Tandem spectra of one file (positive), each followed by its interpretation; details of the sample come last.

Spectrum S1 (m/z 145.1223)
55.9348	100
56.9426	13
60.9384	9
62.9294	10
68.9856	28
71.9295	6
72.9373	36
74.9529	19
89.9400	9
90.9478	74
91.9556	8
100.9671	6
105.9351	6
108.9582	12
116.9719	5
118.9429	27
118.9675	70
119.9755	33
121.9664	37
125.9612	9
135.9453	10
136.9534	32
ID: Tentative composition C8H17O2+. Much of the strong signal is not assigned to this ion.

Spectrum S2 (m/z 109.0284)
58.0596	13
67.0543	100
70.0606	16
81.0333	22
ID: Tentative composition C6H5O2+. Much of the strong signal is not assigned to this ion.

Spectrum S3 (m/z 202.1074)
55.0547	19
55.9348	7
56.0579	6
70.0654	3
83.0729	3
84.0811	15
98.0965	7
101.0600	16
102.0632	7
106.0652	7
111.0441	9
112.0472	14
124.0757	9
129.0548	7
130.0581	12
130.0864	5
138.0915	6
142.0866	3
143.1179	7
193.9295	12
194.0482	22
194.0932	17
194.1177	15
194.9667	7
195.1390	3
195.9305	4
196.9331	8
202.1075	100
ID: Mass differences fit C2H4O2 to 142.0866, CH2O2 + H2O to 138.0915, C3H9NO2 to 111.0441, C5H8O4 to 70.0654. Low-mass fragments fit 142.0866 C7H12NO2+, 138.0915 C8H12NO+, 130.0864 C6H12NO2+, 129.0548 C6H9O3+, 124.0757 C7H10NO+, 111.0441 C6H7O2+, 101.0600 C5H9O2+, 98.0965 C6H12N+, 84.0811 C5H10N+, 70.0654 C4H8N+, 55.0547 C4H7+. Commonly read as 84.0811 (lysine or pipecolate immonium), though other structures fit.

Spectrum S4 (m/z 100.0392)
55.0181	5	C3H3O+ loss of CH3NO
55.0545	40
57.9350	11
58.9428	5
59.0493	9
59.9304	5
72.0443	100	C3H6NO+ loss of CO
72.0808	4
82.0287	13	C4H4NO+ loss of H2O
83.0491	5
83.0854	25
100.0392	48	precursor
ID: Tentative composition C4H6NO2+. This spectrum alone may not be enough to confirm it. Estimated probability 0.70.

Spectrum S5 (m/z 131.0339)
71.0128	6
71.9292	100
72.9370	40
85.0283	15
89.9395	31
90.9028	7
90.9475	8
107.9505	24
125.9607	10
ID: Tentative composition C5H7O4+. Much of the strong signal is not assigned to this ion.

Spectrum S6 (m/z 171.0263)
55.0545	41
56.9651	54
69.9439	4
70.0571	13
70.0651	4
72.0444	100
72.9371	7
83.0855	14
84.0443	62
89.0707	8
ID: Unassigned.

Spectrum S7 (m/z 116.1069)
55.0543	2	C4H7+ loss of C2H7NO
56.0368	2
58.0654	25	C3H8N+ loss of C3H6O
59.0732	18
70.0285	1
70.0651	19	C4H8N+ loss of C2H6O
71.0257	9
71.0798	3
72.0290	18
72.9370	1
74.9376	2
81.0698	9	C6H9+ loss of H2O + NH3
88.0754	2	C4H10NO+ loss of C2H4
93.0364	1
98.0083	17
98.0964	23	C6H12N+ loss of H2O
99.0675	3
116.1069	100	precursor
ID: Tentative composition C6H14NO+. This spectrum alone may not be enough to confirm it. Estimated probability 0.84.
Structure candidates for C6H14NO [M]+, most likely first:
- Acetonyltrimethylammonium, CC(=O)C[N+](C)(C)C (0.24)
- not listed (0.76)

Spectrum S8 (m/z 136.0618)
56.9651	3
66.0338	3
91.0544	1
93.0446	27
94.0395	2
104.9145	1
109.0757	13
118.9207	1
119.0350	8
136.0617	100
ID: The ion is C5H6N5+.

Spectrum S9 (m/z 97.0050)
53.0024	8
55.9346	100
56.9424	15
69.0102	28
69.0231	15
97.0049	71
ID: Reads as inorganic or metal-containing ion. Estimated probability 0.80.

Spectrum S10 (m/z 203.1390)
84.0807	92	C5H10N+
85.0281	4	C4H5O2+
98.0962	73	C6H12N+
126.0905	5	C7H12NO+ loss of C2H7NO2
129.9712	8
130.0860	40	C6H12NO2+ loss of C3H7NO
143.1176	49	C7H15N2O+ loss of C2H4O2
161.1281	26	C7H17N2O2+ loss of C2H2O
194.0482	4
194.0919	9
194.1167	4
203.1387	100	precursor
ID: Likely N2-acetyl,N6-methyllysine, CNCCCCC(NC(C)=O)C(=O)O (C9H18N2O3, [M+H]+). Likely class: Carboxylic acids and derivatives. Estimated probability 0.74.
Structure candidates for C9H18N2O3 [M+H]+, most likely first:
- N2-acetyl,N6-methyllysine, CNCCCCC(NC(C)=O)C(=O)O (0.74)
- not listed (0.26)

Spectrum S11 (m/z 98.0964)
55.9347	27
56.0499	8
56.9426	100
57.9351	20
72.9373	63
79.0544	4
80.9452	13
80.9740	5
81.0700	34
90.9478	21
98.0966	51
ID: The ion is C6H12N+. Much of the strong signal is not assigned to this ion.

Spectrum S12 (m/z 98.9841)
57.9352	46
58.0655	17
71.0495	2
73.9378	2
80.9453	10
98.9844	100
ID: Reads as inorganic or metal-containing ion. Estimated probability 0.80.

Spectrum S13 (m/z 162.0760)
60.0811	6	C3H10N+
69.9152	4
84.0445	12	C4H6NO+ loss of C2H6O3
100.0759	63	C5H10NO+ loss of CH2O3
102.0912	3
103.0391	13	C4H7O3+ loss of C2H5NO
116.0706	9	C5H10NO2+ loss of CH2O2
116.9721	3
117.9800	8
130.0497	3	C5H8NO3+ loss of CH4O
139.9820	8
144.0660	5	C6H10NO3+ loss of H2O
162.0764	100	precursor
ID: Tentative composition C6H12NO4+. This spectrum alone may not be enough to confirm it. Estimated probability 0.84.

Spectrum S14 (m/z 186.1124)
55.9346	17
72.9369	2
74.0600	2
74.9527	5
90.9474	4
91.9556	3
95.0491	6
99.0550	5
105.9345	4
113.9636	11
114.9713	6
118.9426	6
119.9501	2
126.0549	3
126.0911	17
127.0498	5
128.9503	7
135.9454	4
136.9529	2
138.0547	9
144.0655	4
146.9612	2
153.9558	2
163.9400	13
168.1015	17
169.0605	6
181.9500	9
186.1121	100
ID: Tentative composition C9H16NO3+.

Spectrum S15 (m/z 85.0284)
56.9650	14
57.0338	46	C3H5O+ loss of CO
57.0702	2
67.0543	3
85.0283	100	precursor
ID: Ion C4H5O2+, likely [M+H]+ of C4H4O2; structure open. Estimated probability 0.85.

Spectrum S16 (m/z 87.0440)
59.0494	83	C3H7O+ loss of CO
69.0337	8	C4H5O+ loss of H2O
69.0700	43
69.9739	4
70.0654	8
85.0074	4
87.0439	100	precursor
ID: [M+H]+ of C4H6O2; best candidate, uncertain: CC(=O)C(C)=O. Estimated probability 0.52.
Structure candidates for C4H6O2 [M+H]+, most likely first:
- CC(=O)C(C)=O (0.52)
- gamma-Butyrolactone, O=C1CCCO1 (0.07)
- 3,3-dimethyloxiran-2-one, CC1(C)OC1=O (0.06)
- Methacrylic acid, C=C(C)C(=O)O (0.05)
- Vinyl acetate, C=COC(C)=O (0.05)
- not listed (0.25)

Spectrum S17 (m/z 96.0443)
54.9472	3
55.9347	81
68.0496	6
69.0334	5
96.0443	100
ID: Tentative composition C5H6NO+.

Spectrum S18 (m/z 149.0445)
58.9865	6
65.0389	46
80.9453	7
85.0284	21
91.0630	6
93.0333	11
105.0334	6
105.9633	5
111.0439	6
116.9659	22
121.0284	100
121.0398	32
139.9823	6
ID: Mass differences fit CH2O2 + H2O to 85.0284. Low-mass fragments fit 111.0439 C6H7O2+, 85.0284 C4H5O2+.

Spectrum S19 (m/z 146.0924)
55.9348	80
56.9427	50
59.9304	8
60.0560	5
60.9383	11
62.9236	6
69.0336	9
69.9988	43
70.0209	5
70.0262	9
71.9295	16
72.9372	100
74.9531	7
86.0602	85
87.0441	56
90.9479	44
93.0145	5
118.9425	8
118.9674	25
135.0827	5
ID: The ion is C5H12N3O2+. Much of the strong signal is not assigned to this ion.
